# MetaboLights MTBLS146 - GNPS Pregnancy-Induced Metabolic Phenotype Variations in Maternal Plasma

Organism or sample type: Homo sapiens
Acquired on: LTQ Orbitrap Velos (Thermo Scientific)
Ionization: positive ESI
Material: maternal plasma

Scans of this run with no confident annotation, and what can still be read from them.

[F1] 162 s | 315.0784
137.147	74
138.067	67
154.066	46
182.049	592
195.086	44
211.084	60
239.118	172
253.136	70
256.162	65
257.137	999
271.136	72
Tentative composition C10H16N2NaO8+. This scan alone may not settle the call. Much of the strong signal is not assigned to this ion.

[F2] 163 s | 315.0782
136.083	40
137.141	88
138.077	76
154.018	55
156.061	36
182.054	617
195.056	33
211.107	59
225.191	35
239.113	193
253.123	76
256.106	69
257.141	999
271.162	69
Tentative composition C10H16N2NaO8+. This scan alone may not settle the call. Much of the strong signal is not assigned to this ion.

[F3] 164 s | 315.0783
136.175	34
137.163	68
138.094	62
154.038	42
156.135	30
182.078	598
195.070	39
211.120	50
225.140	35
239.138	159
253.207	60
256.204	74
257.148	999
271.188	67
Tentative composition C10H16N2NaO8+. This scan alone may not settle the call. Much of the strong signal is not assigned to this ion.

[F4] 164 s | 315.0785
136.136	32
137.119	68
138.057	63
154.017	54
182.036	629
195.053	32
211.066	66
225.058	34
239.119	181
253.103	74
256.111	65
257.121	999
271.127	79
Tentative composition C10H16N2NaO8+. This scan alone may not settle the call. Much of the strong signal is not assigned to this ion.

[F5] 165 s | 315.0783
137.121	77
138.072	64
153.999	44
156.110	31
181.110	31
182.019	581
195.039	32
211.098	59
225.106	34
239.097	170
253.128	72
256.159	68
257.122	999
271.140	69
Tentative composition C10H16N2NaO8+. This scan alone may not settle the call. Much of the strong signal is not assigned to this ion.

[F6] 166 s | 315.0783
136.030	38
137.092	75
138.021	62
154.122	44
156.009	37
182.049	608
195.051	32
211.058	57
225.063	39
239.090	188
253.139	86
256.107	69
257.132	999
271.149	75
Ion formula C10H16N2NaO8+; adduct and structure open. This scan alone may not settle the call. Much of the strong signal is not assigned to this ion.

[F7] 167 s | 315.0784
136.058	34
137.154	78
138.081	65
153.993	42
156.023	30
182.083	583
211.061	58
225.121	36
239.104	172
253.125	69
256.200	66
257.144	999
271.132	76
Tentative composition C10H16N2NaO8+. This scan alone may not settle the call. Much of the strong signal is not assigned to this ion.

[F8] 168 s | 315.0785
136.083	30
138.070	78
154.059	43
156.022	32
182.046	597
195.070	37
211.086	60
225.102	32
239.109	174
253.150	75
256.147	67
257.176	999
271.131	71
Ion formula C10H16N2NaO8+; adduct and structure open. This scan alone may not settle the call. Much of the strong signal is not assigned to this ion.

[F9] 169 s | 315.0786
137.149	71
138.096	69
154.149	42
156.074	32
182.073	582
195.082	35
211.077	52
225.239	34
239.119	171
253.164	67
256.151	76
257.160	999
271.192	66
Tentative composition C10H16N2NaO8+. This scan alone may not settle the call. Much of the strong signal is not assigned to this ion.

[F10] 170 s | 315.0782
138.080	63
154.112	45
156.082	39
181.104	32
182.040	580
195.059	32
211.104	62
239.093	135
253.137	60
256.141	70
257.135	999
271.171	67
Tentative composition C10H16N2NaO8+. This scan alone may not settle the call. Much of the strong signal is not assigned to this ion.

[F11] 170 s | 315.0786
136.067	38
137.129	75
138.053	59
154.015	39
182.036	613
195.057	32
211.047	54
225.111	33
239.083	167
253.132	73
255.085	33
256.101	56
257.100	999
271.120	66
Tentative composition C10H16N2NaO8+. This scan alone may not settle the call. Much of the strong signal is not assigned to this ion.

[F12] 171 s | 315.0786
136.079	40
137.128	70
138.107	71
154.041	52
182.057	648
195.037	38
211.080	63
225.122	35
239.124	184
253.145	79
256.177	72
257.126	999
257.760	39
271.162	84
Tentative composition C10H16N2NaO8+. This scan alone may not settle the call. Much of the strong signal is not assigned to this ion.

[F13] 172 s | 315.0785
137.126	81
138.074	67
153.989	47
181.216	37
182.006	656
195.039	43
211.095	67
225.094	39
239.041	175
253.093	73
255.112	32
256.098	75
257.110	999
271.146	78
Tentative composition C10H16N2NaO8+. This scan alone may not settle the call. Much of the strong signal is not assigned to this ion.

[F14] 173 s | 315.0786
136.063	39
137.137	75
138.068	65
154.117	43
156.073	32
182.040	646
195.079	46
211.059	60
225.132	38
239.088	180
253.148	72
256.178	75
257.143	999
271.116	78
Tentative composition C10H16N2NaO8+. This scan alone may not settle the call. Much of the strong signal is not assigned to this ion.

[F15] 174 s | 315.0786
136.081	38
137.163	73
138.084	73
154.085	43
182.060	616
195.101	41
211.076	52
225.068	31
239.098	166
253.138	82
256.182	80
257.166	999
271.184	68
Tentative composition C10H16N2NaO8+. This scan alone may not settle the call. Much of the strong signal is not assigned to this ion.
